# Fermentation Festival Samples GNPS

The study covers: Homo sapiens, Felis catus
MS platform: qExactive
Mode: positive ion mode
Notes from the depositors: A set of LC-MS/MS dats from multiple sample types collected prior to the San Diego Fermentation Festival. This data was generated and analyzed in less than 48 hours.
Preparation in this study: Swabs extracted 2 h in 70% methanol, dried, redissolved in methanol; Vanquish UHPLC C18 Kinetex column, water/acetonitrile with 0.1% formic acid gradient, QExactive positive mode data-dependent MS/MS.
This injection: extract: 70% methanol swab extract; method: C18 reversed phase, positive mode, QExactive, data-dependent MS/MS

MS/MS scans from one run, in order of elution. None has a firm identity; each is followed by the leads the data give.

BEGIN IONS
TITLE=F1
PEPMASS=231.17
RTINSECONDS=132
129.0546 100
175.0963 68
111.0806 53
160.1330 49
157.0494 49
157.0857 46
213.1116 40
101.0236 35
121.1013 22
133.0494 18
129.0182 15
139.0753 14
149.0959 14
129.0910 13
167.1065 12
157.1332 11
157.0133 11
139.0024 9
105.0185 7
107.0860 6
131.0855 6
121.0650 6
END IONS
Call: By mass alone: 129.0546 C6H9O3+, 111.0806 C7H11O+, 101.0236 C4H5O3+.

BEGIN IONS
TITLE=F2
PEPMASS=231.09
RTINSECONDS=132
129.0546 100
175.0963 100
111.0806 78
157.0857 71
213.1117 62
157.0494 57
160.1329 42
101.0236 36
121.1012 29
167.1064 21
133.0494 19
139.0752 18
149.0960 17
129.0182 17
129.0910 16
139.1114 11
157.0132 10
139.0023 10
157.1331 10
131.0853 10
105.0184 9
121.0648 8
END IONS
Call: By mass alone: 129.0910 C7H13O2+, 121.1012 C9H13+, 121.0648 C8H9O+, 111.0806 C7H11O+.

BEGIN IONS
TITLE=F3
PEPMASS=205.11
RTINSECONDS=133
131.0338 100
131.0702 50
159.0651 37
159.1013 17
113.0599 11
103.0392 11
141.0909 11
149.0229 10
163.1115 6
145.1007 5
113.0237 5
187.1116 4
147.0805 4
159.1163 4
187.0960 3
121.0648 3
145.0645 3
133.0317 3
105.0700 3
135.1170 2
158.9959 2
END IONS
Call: By mass alone: 145.1007 C11H13+.
